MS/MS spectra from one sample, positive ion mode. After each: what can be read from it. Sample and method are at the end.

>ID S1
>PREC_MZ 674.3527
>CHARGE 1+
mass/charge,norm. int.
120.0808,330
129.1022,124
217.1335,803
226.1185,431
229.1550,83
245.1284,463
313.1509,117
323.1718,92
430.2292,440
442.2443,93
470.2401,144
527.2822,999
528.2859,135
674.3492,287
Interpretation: [M+H]+ of C32H47N7O9; probably CC(C)C(NC(=O)C(CO)NC(=O)C(CCC(N)=O)NC(=O)C1CCCN1C(=O)C1CCCN1C(=O)C(N)Cc1ccccc1)C(=O)O or a near isomer. It comes off at 2.7 min.
Structure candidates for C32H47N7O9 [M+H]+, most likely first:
CC(C)C(NC(=O)C(CO)NC(=O)C(CCC(N)=O)NC(=O)C1CCCN1C(=O)C1CCCN1C(=O)C(N)Cc1ccccc1)C(=O)O 74%
other 26%
Peaks:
120.0808 C8H10N+
129.1022 C6H13N2O+
217.1335 C13H17N2O+
226.1185 C10H16N3O3+
229.1550 C11H21N2O3+
245.1284 C14H17N2O2+
430.2292 C18H32N5O7+
527.2822 C23H39N6O8+
674.3492 precursor

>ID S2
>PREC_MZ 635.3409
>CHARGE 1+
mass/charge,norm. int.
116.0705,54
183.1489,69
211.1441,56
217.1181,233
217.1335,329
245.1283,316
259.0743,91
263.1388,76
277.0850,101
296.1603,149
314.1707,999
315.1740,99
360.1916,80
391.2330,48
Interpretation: C30H47N6O9+; most likely C30H46N6O9 as [M+H]+. No structure assigned. It comes off at 2.7 min.
Structure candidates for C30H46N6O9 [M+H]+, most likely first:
CC(C)CC(NC(=O)C1CCCN1C(=O)C1CCC(=O)N1)C(=O)N1CCCC1C(=O)N1CCCC1C(=O)NC(C(=O)O)C(C)O (in silico) 10%
CCC(C)C(NC(=O)C1CCCN1C(=O)C1CCC(=O)N1)C(=O)N1CCCC1C(=O)N1CCCC1C(=O)NC(C(=O)O)C(C)O (in silico) 3%
other 87%
Peaks:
116.0705 C5H10NO2+
183.1489 C10H19N2O+
211.1441 C11H19N2O2+
217.1181 C9H17N2O4+
217.1335 C13H17N2O+
245.1283 C14H17N2O2+
263.1388 C14H19N2O3+
277.0850 C18H13O3+
296.1603 C14H22N3O4+
314.1707 C14H24N3O5+
360.1916 C19H26N3O4+

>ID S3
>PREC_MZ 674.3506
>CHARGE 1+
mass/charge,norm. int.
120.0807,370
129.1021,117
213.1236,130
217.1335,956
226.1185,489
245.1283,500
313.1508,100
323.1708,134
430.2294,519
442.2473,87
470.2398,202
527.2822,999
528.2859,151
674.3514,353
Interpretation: [M+H]+ of C32H47N7O9; probably CC(C)C(NC(=O)C(CO)NC(=O)C(CCC(N)=O)NC(=O)C1CCCN1C(=O)C1CCCN1C(=O)C(N)Cc1ccccc1)C(=O)O or a near isomer. It comes off at 2.8 min.
Structure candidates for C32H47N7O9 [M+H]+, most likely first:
CC(C)C(NC(=O)C(CO)NC(=O)C(CCC(N)=O)NC(=O)C1CCCN1C(=O)C1CCCN1C(=O)C(N)Cc1ccccc1)C(=O)O 74%
other 26%
Peaks:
120.0807 C8H10N+
129.1021 C6H13N2O+
213.1236 C10H17N2O3+
217.1335 C13H17N2O+
226.1185 C10H16N3O3+
245.1283 C14H17N2O2+
430.2294 C18H32N5O7+
527.2822 C23H39N6O8+
674.3514 precursor

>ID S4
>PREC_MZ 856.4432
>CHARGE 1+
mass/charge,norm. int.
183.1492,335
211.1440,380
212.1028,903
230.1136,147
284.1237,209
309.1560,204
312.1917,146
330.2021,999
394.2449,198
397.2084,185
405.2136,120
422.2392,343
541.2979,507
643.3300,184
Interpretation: C37H62N9O14+; most likely C37H61N9O14 as [M+H]+. No structure assigned. A better scan would help confirm this. It comes off at 2.8 min.
Peaks:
183.1492 C10H19N2O+
211.1440 C11H19N2O2+
212.1028 C9H14N3O3+
284.1237 C12H18N3O5+

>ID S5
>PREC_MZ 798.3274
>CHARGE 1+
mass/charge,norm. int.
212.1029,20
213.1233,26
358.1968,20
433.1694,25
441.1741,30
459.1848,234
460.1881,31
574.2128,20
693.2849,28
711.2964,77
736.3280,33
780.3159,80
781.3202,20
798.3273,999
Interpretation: C35H49N7NaO13+; most likely C35H49N7O13 as [M+Na]+. No structure assigned. Another ion of the same compound would help confirm this. It comes off at 2.8 min.
Peaks:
212.1029 C9H14N3O3+
213.1233 C10H17N2O3+
736.3280 C34H47N7NaO10+ (CH2O3 lost)
780.3159 C35H47N7NaO12+ (H2O lost)
798.3273 precursor

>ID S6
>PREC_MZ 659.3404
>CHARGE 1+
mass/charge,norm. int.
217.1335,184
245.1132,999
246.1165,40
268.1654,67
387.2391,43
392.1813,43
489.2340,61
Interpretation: [M+H]+ of C32H46N6O9; probably CC(NC(=O)C(N)C(C)C)C(=O)N1CCCC1C(=O)NC(Cc1ccccc1)C(=O)N1CCCC1C(=O)NC(CCC(=O)O)C(=O)O or a near isomer. It comes off at 2.8 min.
Structure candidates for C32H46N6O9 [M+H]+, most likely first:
CC(NC(=O)C(N)C(C)C)C(=O)N1CCCC1C(=O)NC(Cc1ccccc1)C(=O)N1CCCC1C(=O)NC(CCC(=O)O)C(=O)O 79%
other 21%
Peaks:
217.1335 C13H17N2O+
268.1654 C13H22N3O3+
392.1813 C19H26N3O6+
489.2340 C24H33N4O7+

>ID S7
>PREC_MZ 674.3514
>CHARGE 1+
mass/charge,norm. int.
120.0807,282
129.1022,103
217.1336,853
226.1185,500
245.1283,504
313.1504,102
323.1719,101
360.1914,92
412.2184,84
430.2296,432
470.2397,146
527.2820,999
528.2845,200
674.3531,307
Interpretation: [M+H]+ of C32H47N7O9; probably CC(C)C(NC(=O)C(CO)NC(=O)C(CCC(N)=O)NC(=O)C1CCCN1C(=O)C1CCCN1C(=O)C(N)Cc1ccccc1)C(=O)O or a near isomer. It comes off at 2.8 min.
Structure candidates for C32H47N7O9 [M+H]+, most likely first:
CC(C)C(NC(=O)C(CO)NC(=O)C(CCC(N)=O)NC(=O)C1CCCN1C(=O)C1CCCN1C(=O)C(N)Cc1ccccc1)C(=O)O 74%
other 26%
Peaks:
120.0807 C8H10N+
129.1022 C6H13N2O+
217.1336 C13H17N2O+
226.1185 C10H16N3O3+
245.1283 C14H17N2O2+
412.2184 C18H30N5O6+
430.2296 C18H32N5O7+
527.2820 C23H39N6O8+
674.3531 precursor

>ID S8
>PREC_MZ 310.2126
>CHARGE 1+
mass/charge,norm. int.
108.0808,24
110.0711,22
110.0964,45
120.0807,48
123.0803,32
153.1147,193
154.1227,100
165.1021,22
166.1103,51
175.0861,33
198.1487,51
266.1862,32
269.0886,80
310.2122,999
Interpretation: Low-mass fragments fit 154.1227 C9H16NO+, 120.0807 C8H10N+, 110.0964 C7H12N+, 110.0711 C5H8N3+, 108.0808 C7H10N+. Commonly read as 120.0807 (phenylalanine immonium), though other structures fit. No confident formula. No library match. It comes off at 2.9 min.

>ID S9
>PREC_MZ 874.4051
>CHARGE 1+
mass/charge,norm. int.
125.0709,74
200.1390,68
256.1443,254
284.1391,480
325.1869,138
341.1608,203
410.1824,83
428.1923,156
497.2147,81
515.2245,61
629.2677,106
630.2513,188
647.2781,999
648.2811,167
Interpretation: C38H56N11O13+; most likely C38H55N11O13 as [M+H]+. No structure assigned. It comes off at 2.9 min.
Peaks:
125.0709 C6H9N2O+
200.1390 C9H18N3O2+
256.1443 C15H18N3O+
284.1391 C16H18N3O2+

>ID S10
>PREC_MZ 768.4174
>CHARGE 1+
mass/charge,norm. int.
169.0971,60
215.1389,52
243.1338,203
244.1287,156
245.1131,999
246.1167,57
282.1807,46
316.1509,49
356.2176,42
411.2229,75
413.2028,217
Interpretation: Best ion formula, uncertain: C35H58N7O12+. It comes off at 2.9 min.
Peaks:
169.0971 C8H13N2O2+
215.1389 C10H19N2O3+
243.1338 C11H19N2O4+
244.1287 C10H18N3O4+
245.1131 C10H17N2O5+
282.1807 C14H24N3O3+

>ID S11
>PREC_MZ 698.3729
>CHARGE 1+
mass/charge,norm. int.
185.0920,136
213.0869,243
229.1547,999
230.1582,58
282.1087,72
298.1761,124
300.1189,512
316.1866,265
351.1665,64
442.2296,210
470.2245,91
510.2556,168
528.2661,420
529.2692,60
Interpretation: Best ion formula, uncertain: C31H52N7O11+. It comes off at 2.9 min.
Peaks:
185.0920 C8H13N2O3+
213.0869 C9H13N2O4+
229.1547 C11H21N2O3+
470.2245 C20H32N5O8+
510.2556 C23H36N5O8+
528.2661 C23H38N5O9+

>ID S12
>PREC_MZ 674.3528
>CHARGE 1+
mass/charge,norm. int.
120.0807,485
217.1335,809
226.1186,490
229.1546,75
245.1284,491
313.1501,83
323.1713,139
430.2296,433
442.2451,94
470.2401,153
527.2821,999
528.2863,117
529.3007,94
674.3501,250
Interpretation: [M+H]+ of C32H47N7O9; probably CC(C)C(NC(=O)C(CO)NC(=O)C(CCC(N)=O)NC(=O)C1CCCN1C(=O)C1CCCN1C(=O)C(N)Cc1ccccc1)C(=O)O or a near isomer. It comes off at 3.0 min.
Structure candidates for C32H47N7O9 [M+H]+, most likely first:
CC(C)C(NC(=O)C(CO)NC(=O)C(CCC(N)=O)NC(=O)C1CCCN1C(=O)C1CCCN1C(=O)C(N)Cc1ccccc1)C(=O)O 74%
other 26%
Peaks:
120.0807 C8H10N+
217.1335 C13H17N2O+
226.1186 C10H16N3O3+
229.1546 C11H21N2O3+
245.1284 C14H17N2O2+
430.2296 C18H32N5O7+
527.2821 C23H39N6O8+
674.3501 precursor

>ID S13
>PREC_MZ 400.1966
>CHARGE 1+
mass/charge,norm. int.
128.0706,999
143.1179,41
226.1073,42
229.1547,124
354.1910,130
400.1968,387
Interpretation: Best ion formula, uncertain: C19H30NO8+. Another ion of the same compound would help confirm this. It comes off at 3.0 min.
Peaks:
128.0706 C6H10NO2+
226.1073 C11H16NO4+
354.1910 C18H28NO6+ (CH2O2 lost)
400.1968 precursor

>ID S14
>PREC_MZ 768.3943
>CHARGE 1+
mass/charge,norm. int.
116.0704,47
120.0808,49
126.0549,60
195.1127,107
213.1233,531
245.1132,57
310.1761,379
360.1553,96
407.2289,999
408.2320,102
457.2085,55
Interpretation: C38H54N7O10+; most likely C38H53N7O10 as [M+H]+. No structure assigned. It comes off at 3.0 min.
Peaks:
116.0704 C5H10NO2+
120.0808 C8H10N+
126.0549 C6H8NO2+
195.1127 C10H15N2O2+
213.1233 C10H17N2O3+

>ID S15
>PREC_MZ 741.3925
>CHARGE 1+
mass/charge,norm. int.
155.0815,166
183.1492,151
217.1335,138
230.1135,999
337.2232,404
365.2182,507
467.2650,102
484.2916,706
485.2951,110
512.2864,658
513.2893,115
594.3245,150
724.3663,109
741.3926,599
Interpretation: Tentatively CCC(C)C(NC(=O)C1CCCN1C(=O)CNC(=O)C1CCCN1C(=O)C(N)Cc1ccccc1)C(=O)N1CCCC1C(=O)NC(CC(N)=O)C(=O)O or a related isomer (C36H52N8O9, [M+H]+). It comes off at 3.0 min.
Structure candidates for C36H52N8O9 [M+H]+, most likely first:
CCC(C)C(NC(=O)C1CCCN1C(=O)CNC(=O)C1CCCN1C(=O)C(N)Cc1ccccc1)C(=O)N1CCCC1C(=O)NC(CC(N)=O)C(=O)O 55%
CC(C)CC(NC(=O)C1CCCN1C(=O)CNC(=O)C1CCCN1C(=O)C(N)Cc1ccccc1)C(=O)N1CCCC1C(=O)NC(CC(N)=O)C(=O)O (in silico) 3%
other 42%
Peaks:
155.0815 C7H11N2O2+
183.1492 C10H19N2O+
217.1335 C13H17N2O+
230.1135 C9H16N3O4+
594.3245 C27H44N7O8+
724.3663 C36H50N7O9+ (NH3 lost)
741.3926 precursor

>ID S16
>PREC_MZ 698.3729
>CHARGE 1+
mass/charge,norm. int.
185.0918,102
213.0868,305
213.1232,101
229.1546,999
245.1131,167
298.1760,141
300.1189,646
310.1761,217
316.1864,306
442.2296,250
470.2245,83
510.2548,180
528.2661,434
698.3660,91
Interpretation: Best ion formula, uncertain: C31H52N7O11+. It comes off at 3.0 min.
Peaks:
185.0918 C8H13N2O3+
213.0868 C9H13N2O4+
213.1232 C10H17N2O3+
229.1546 C11H21N2O3+
245.1131 C10H17N2O5+
470.2245 C20H32N5O8+
510.2548 C23H36N5O8+
528.2661 C23H38N5O9+
698.3660 precursor

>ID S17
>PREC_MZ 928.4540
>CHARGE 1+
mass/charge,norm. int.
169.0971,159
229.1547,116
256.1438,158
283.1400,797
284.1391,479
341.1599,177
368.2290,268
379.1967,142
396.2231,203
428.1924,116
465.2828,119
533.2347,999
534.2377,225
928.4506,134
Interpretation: Best ion formula, uncertain: C42H62N11O13+. It comes off at 3.1 min.
Peaks:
169.0971 C8H13N2O2+
229.1547 C11H21N2O3+
256.1438 C15H18N3O+
284.1391 C16H18N3O2+
928.4506 precursor

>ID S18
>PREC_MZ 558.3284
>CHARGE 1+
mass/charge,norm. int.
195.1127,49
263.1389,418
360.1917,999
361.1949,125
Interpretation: [M+H]+ of C29H43N5O6; probably CC(C)C(N)C(=O)NC(C(=O)N1CCCC1C(=O)N1CCCC1C(=O)NC(Cc1ccccc1)C(=O)O)C(C)C or a near isomer. It comes off at 3.1 min.
Structure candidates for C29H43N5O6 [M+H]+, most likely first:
CC(C)C(N)C(=O)NC(C(=O)N1CCCC1C(=O)N1CCCC1C(=O)NC(Cc1ccccc1)C(=O)O)C(C)C 78%
other 22%
Peaks:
195.1127 C10H15N2O2+
263.1389 C14H19N2O3+
360.1917 C19H26N3O4+

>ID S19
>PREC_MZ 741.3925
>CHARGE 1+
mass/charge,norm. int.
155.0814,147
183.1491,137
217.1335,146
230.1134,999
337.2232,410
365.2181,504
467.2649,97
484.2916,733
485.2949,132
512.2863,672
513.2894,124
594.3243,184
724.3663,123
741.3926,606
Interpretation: Tentatively CCC(C)C(NC(=O)C1CCCN1C(=O)CNC(=O)C1CCCN1C(=O)C(N)Cc1ccccc1)C(=O)N1CCCC1C(=O)NC(CC(N)=O)C(=O)O or a related isomer (C36H52N8O9, [M+H]+). It comes off at 3.1 min.
Structure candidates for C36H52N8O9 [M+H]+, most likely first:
CCC(C)C(NC(=O)C1CCCN1C(=O)CNC(=O)C1CCCN1C(=O)C(N)Cc1ccccc1)C(=O)N1CCCC1C(=O)NC(CC(N)=O)C(=O)O 55%
CC(C)CC(NC(=O)C1CCCN1C(=O)CNC(=O)C1CCCN1C(=O)C(N)Cc1ccccc1)C(=O)N1CCCC1C(=O)NC(CC(N)=O)C(=O)O (in silico) 3%
other 42%
Peaks:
155.0814 C7H11N2O2+
183.1491 C10H19N2O+
217.1335 C13H17N2O+
230.1134 C9H16N3O4+
594.3243 C27H44N7O8+
724.3663 C36H50N7O9+ (NH3 lost)
741.3926 precursor

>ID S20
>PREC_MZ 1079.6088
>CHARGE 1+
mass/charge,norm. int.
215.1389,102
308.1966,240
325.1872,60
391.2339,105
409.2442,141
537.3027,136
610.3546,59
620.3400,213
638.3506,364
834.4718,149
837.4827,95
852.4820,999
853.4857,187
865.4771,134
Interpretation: Tentatively CCC(C)C(NC(=O)C(N)CC(N)=O)C(=O)N1CCCC1C(=O)N1CCCC1C(=O)NC(CC(C)C)C(=O)NC(C(=O)NC(CCC(N)=O)C(=O)NC(C(=O)N1CCCC1C(=O)NC(C(=O)O)C(C)C)C(C)O)C(C)O or a related isomer (C49H82N12O15, [M+H]+). It comes off at 3.1 min.
Structure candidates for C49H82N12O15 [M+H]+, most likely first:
CCC(C)C(NC(=O)C(N)CC(N)=O)C(=O)N1CCCC1C(=O)N1CCCC1C(=O)NC(CC(C)C)C(=O)NC(C(=O)NC(CCC(N)=O)C(=O)NC(C(=O)N1CCCC1C(=O)NC(C(=O)O)C(C)C)C(C)O)C(C)O 23%
other 77%
Peaks:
215.1389 C10H19N2O3+
308.1966 C16H26N3O3+

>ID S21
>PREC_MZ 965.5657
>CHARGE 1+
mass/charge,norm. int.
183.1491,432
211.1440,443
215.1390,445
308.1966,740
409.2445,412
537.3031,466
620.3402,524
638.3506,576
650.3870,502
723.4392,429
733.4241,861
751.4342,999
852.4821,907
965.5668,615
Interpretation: C45H77N10O13+; most likely C45H76N10O13 as [M+H]+. No structure assigned. It comes off at 3.2 min.
Structure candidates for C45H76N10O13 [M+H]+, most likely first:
CCC(C)C(N)C(=O)N1CCCC1C(=O)N1CCCC1C(=O)NC(CC(C)C)C(=O)NC(C(=O)NC(CCC(N)=O)C(=O)NC(C(=O)N1CCCC1C(=O)NC(C(=O)O)C(C)C)C(C)O)C(C)O 51%
other 49%
Peaks:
183.1491 C10H19N2O+
211.1440 C11H19N2O2+
215.1390 C10H19N2O3+
308.1966 C16H26N3O3+
965.5668 precursor

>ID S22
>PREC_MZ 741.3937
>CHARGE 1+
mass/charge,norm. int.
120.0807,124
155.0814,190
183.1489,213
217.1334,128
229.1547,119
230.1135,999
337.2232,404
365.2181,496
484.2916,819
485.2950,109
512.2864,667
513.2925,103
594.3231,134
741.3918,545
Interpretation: Tentatively CCC(C)C(NC(=O)C1CCCN1C(=O)CNC(=O)C1CCCN1C(=O)C(N)Cc1ccccc1)C(=O)N1CCCC1C(=O)NC(CC(N)=O)C(=O)O or a related isomer (C36H52N8O9, [M+H]+). It comes off at 3.2 min.
Structure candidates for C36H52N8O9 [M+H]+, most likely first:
CCC(C)C(NC(=O)C1CCCN1C(=O)CNC(=O)C1CCCN1C(=O)C(N)Cc1ccccc1)C(=O)N1CCCC1C(=O)NC(CC(N)=O)C(=O)O 54%
CC(C)CC(NC(=O)C1CCCN1C(=O)CNC(=O)C1CCCN1C(=O)C(N)Cc1ccccc1)C(=O)N1CCCC1C(=O)NC(CC(N)=O)C(=O)O (in silico) 3%
other 43%
Peaks:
120.0807 C8H10N+
155.0814 C7H11N2O2+
183.1489 C10H19N2O+
217.1334 C13H17N2O+
229.1547 C11H21N2O3+
230.1135 C9H16N3O4+
594.3231 C27H44N7O8+
741.3918 precursor

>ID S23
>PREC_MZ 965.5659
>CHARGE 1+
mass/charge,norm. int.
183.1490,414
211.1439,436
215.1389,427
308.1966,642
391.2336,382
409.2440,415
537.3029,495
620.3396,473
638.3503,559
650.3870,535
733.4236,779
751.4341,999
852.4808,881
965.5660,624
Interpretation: C45H77N10O13+; most likely C45H76N10O13 as [M+H]+. No structure assigned. It comes off at 3.2 min.
Structure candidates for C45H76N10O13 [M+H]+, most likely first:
CCC(C)C(N)C(=O)N1CCCC1C(=O)N1CCCC1C(=O)NC(CC(C)C)C(=O)NC(C(=O)NC(CCC(N)=O)C(=O)NC(C(=O)N1CCCC1C(=O)NC(C(=O)O)C(C)C)C(C)O)C(C)O 51%
other 49%
Peaks:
183.1490 C10H19N2O+
211.1439 C11H19N2O2+
215.1389 C10H19N2O3+
308.1966 C16H26N3O3+
852.4808 C39H66N9O12+
965.5660 precursor

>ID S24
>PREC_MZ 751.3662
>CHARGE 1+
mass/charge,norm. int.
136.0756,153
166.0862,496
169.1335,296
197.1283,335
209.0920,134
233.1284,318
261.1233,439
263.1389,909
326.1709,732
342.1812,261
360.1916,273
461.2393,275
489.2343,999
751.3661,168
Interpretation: [M+H]+ of C38H50N6O10; probably CC(C)C(NC(=O)C1CCCN1C(=O)C(N)Cc1ccc(O)cc1)C(=O)NC(CCC(=O)O)C(=O)N1CCCC1C(=O)NC(Cc1ccccc1)C(=O)O or a near isomer. It comes off at 3.2 min.
Structure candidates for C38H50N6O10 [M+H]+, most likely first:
CC(C)C(NC(=O)C1CCCN1C(=O)C(N)Cc1ccc(O)cc1)C(=O)NC(CCC(=O)O)C(=O)N1CCCC1C(=O)NC(Cc1ccccc1)C(=O)O 79%
other 21%
Peaks:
136.0756 C8H10NO+
166.0862 C9H12NO2+
169.1335 C9H17N2O+
197.1283 C10H17N2O2+
209.0920 C10H13N2O3+
233.1284 C13H17N2O2+
261.1233 C14H17N2O3+
263.1389 C14H19N2O3+
326.1709 C15H24N3O5+
342.1812 C19H24N3O3+
360.1916 C19H26N3O4+
489.2343 C24H33N4O7+
751.3661 precursor

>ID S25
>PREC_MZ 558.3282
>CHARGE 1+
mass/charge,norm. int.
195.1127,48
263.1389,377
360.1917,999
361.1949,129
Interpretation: [M+H]+ of C29H43N5O6; probably CC(C)C(N)C(=O)NC(C(=O)N1CCCC1C(=O)N1CCCC1C(=O)NC(Cc1ccccc1)C(=O)O)C(C)C or a near isomer. It comes off at 3.3 min.
Structure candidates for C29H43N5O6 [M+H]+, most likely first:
CC(C)C(N)C(=O)NC(C(=O)N1CCCC1C(=O)N1CCCC1C(=O)NC(Cc1ccccc1)C(=O)O)C(C)C 78%
other 22%
Peaks:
195.1127 C10H15N2O2+
263.1389 C14H19N2O3+
360.1917 C19H26N3O4+

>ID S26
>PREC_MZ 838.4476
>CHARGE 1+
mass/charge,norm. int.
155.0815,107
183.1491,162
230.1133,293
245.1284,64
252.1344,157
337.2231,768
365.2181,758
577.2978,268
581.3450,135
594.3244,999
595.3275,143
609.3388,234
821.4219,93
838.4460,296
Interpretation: Tentatively CCC(C)C(NC(=O)C1CCCN1C(=O)CNC(=O)C1CCCN1C(=O)C(Cc1ccccc1)NC(=O)C1CCCN1)C(=O)N1CCCC1C(=O)NC(CC(N)=O)C(=O)O or a related isomer (C41H59N9O10, [M+H]+). It comes off at 3.3 min.
Structure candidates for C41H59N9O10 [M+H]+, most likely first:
CCC(C)C(NC(=O)C1CCCN1C(=O)CNC(=O)C1CCCN1C(=O)C(Cc1ccccc1)NC(=O)C1CCCN1)C(=O)N1CCCC1C(=O)NC(CC(N)=O)C(=O)O 51%
CC(C)CC(NC(=O)C1CCCN1C(=O)CNC(=O)C1CCCN1C(=O)C(Cc1ccccc1)NC(=O)C1CCCN1)C(=O)N1CCCC1C(=O)NC(CC(N)=O)C(=O)O (in silico) 5%
other 44%
Peaks:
155.0815 C7H11N2O2+
183.1491 C10H19N2O+
230.1133 C9H16N3O4+
245.1284 C14H17N2O2+
252.1344 C12H18N3O3+
821.4219 C41H57N8O10+ (NH3 lost)
838.4460 precursor

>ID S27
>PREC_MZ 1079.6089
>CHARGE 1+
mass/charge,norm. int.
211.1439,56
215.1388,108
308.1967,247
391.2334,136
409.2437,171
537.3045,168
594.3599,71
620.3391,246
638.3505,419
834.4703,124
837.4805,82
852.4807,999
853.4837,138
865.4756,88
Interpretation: Tentatively CCC(C)C(NC(=O)C(N)CC(N)=O)C(=O)N1CCCC1C(=O)N1CCCC1C(=O)NC(CC(C)C)C(=O)NC(C(=O)NC(CCC(N)=O)C(=O)NC(C(=O)N1CCCC1C(=O)NC(C(=O)O)C(C)C)C(C)O)C(C)O or a related isomer (C49H82N12O15, [M+H]+). It comes off at 3.3 min.
Structure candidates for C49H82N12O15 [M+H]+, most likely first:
CCC(C)C(NC(=O)C(N)CC(N)=O)C(=O)N1CCCC1C(=O)N1CCCC1C(=O)NC(CC(C)C)C(=O)NC(C(=O)NC(CCC(N)=O)C(=O)NC(C(=O)N1CCCC1C(=O)NC(C(=O)O)C(C)C)C(C)O)C(C)O 23%
other 77%
Peaks:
211.1439 C11H19N2O2+
215.1388 C10H19N2O3+
308.1967 C16H26N3O3+

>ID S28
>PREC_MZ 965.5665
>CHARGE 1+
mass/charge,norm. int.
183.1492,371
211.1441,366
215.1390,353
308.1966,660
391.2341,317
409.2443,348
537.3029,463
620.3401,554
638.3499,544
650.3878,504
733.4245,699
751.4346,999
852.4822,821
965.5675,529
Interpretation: C45H77N10O13+; most likely C45H76N10O13 as [M+H]+. No structure assigned. Likely class: Polypeptides. It comes off at 3.3 min.
Structure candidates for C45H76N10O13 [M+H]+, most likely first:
CCC(C)C(N)C(=O)N1CCCC1C(=O)N1CCCC1C(=O)NC(CC(C)C)C(=O)NC(C(=O)NC(CCC(N)=O)C(=O)NC(C(=O)N1CCCC1C(=O)NC(C(=O)O)C(C)C)C(C)O)C(C)O 51%
other 49%
Peaks:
183.1492 C10H19N2O+
211.1441 C11H19N2O2+
215.1390 C10H19N2O3+
308.1966 C16H26N3O3+
965.5675 precursor

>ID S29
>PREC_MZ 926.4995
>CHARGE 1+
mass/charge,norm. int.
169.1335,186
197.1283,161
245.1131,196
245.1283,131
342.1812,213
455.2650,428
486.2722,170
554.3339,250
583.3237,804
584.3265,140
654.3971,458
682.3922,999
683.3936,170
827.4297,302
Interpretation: Tentatively CCC(C)C(NC(=O)C(Cc1ccccc1)NC(=O)C1CCCN1C(=O)C1CCCN1C(=O)C(N)C(C)C)C(=O)NC(CCC(N)=O)C(=O)N1CCCC1C(=O)NC(CCC(=O)O)C(=O)O or a related isomer (C45H67N9O12, [M+H]+). It comes off at 3.4 min.
Peaks:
169.1335 C9H17N2O+
197.1283 C10H17N2O2+
245.1131 C10H17N2O5+
245.1283 C14H17N2O2+
342.1812 C19H24N3O3+
827.4297 C40H59N8O11+ (C5H9NO lost)

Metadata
Organism or sample type: Streptomyces sp.
Instrument: Q Exactive
Time: 14 days
Extract: methanol
Method: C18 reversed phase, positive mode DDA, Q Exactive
Medium: ISP-2 agar
Material: culture extract
Data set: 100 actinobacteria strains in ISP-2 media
Keywords: Streptomyces, Natural Products, Actinobacteria
